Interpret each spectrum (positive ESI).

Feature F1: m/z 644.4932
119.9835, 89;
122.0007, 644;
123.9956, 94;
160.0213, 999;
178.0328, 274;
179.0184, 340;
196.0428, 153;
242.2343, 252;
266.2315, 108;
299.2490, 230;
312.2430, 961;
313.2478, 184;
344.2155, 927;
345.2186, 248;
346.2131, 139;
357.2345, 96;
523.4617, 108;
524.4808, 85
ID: Formula: undetermined. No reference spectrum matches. Observed at 445 s.

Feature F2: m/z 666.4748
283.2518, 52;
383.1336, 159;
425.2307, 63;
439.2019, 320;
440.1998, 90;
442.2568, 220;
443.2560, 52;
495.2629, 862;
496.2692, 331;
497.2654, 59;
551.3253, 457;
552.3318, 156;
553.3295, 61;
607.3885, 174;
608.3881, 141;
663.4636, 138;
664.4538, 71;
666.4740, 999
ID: Candidate ion formulas, none certain: C41H64NO6+ (42% of fragment height). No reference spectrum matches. Observed at 446 s.

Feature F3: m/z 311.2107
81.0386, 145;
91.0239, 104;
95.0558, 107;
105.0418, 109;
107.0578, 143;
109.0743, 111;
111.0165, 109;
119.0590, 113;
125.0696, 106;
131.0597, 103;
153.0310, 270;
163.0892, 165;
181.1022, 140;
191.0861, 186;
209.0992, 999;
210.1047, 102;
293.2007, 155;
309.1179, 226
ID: Precursor loses H2O to 293.2007. Formula: undetermined. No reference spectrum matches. Observed at 259 s.

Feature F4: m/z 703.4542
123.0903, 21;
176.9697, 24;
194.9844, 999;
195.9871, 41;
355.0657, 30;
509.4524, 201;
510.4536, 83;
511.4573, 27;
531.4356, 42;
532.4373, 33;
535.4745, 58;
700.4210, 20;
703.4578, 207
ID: Tentative composition C35H69NaO10P+. Observed at 455 s.
Peaks:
703.4578 precursor
509.4524 C30H62NaO4+

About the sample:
Organism listed for the study: Skin microbe isolates
MS platform: impact HD
Extract: SPE HLB, 100% MeOH elution
Setting: human skin isolate
Material: culture extract of skin isolate
Medium: TSB
Study: Human Skin Microbiome Isolates
